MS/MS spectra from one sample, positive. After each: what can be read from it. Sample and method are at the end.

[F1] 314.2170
87.0446/9 <C4H7O2+>
89.0602/100 <C4H9O2+>
103.0394/10 <C4H7O3+>
133.0860/74 <C6H13O3+>
175.0964/8
177.1122/27
209.0965/13
239.1493/7 <C10H23O6+>
283.1750/100 <C12H27O7+>
314.2167/7 <C13H32NO7+ (precursor)>
Assignment: Ion C13H32NO7+, likely [M+NH4]+ of C13H28O7; structure open. (p = 0.84). RT = 2.8 min.
Chance of each structure for C13H28O7 [M+NH4]+: 46% hexaethylene glycol monomethyl ether, COCCOCCOCCOCCOCCOCCO | 54% not listed

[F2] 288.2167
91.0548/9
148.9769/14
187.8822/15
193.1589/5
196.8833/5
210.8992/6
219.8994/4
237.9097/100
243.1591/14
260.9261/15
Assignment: Precursor loses C2H7N to 243.1591. RT = 2.8 min

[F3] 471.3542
96.0811/6 <C6H10N+>
114.0917/23 <C6H12NO+ from *C(=O)CCCCCN>
209.1650/10 <C12H21N2O+>
227.1753/10 <C12H23N2O2+ from *C(=O)CCCCCNC(=O)CCCCCN>
228.1596/16 <C12H22NO3+ from *CCCCCC(=O)NCCCCCC(=O)O>
245.1860/8 <C12H25N2O3+ from *NCCCCCC(=O)NCCCCCC(=O)O>
341.2434/7 <C18H33N2O4+ from *CCCCCC(=O)NCCCCCC(=O)NCCCCCC(=O)O>
358.2701/14 <C18H36N3O4+ from *NCCCCCC(=O)NCCCCCC(=O)NCCCCCC(=O)O>
453.3438/8 <C24H45N4O4+>
471.3543/100 <C24H47N4O5+ (precursor)>
Assignment: [M+H]+ of C24H46N4O5, probably NCCCCCC(=O)NCCCCCC(=O)NCCCCCC(=O)NCCCCCC(=O)O. Likely class: Fatty Acyls. (p = 0.77). RT = 2.7 min.
Chance of each structure for C24H46N4O5 [M+H]+: 77% NCCCCCC(=O)NCCCCCC(=O)NCCCCCC(=O)NCCCCCC(=O)O | 23% not listed

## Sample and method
Instrument: Q Exactive
Study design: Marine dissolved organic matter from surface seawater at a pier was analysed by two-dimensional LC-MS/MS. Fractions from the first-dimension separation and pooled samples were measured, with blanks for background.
Sample: method: basic mobile phase; run type: blank
Project: 2D-DOM I
